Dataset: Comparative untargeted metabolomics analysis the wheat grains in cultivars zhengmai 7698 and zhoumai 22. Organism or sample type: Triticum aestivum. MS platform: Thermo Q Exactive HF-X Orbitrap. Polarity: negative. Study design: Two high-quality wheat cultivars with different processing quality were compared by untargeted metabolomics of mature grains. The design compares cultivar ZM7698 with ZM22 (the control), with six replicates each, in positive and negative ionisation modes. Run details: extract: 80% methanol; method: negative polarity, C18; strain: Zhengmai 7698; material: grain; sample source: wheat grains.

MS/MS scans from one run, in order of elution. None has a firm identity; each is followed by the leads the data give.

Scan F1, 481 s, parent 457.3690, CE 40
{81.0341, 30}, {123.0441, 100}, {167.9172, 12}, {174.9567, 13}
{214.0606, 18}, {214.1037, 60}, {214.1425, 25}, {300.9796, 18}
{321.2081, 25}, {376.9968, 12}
No confident match or formula. The spectrum may be mixed.

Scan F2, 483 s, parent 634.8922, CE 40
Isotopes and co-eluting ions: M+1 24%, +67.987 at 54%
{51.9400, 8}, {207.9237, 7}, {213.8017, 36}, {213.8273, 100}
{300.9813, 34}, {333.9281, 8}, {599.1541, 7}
Reads as inorganic or metal-containing ion.

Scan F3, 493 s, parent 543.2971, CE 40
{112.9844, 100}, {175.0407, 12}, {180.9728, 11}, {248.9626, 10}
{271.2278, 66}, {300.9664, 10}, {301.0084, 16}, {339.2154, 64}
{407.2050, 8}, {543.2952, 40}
Ranked ion formulas (unconfirmed): C26H48N4O2PS2- (score 0.25, explains 84%). The spectrum may be mixed.
